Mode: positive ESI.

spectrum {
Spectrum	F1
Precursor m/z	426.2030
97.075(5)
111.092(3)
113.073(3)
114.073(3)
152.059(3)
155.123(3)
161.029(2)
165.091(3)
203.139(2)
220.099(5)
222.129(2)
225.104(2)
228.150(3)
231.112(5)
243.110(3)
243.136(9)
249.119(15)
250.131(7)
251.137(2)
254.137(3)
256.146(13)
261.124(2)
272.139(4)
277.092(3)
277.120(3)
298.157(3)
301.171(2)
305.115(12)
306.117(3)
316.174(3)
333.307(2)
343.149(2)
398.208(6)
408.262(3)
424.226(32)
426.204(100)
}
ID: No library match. Formula: undetermined. Neutral losses: CO to 398.208. Small ions: 111.092 C6H11N2+. It comes off at 284 s.

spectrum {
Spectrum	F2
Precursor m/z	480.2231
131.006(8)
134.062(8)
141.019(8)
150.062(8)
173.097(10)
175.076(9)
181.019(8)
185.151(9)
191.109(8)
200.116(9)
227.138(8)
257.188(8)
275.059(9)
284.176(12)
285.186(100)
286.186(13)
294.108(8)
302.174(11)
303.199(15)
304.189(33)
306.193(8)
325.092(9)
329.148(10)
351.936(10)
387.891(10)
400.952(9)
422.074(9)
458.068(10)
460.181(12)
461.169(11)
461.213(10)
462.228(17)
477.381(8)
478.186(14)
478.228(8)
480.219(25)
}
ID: Tentative composition C24H34NO9+. A better scan would help confirm this. It comes off at 285 s.

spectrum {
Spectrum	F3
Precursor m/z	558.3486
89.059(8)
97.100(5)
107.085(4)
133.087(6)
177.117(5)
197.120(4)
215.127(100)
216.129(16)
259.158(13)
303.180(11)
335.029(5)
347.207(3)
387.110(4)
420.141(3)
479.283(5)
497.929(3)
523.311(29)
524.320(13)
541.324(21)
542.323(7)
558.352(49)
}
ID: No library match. Formula: undetermined. Neutral losses: H2O + NH3 to 523.311. Small ions: 89.059 C4H9O2+. It comes off at 285 s.

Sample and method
Organism or sample type: Homo sapiens
MS platform: maXis 4G
Preparation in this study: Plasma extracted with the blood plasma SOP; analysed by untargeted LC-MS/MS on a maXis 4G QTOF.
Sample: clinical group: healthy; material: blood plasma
Project: Nobel twin study blood plasma
Repository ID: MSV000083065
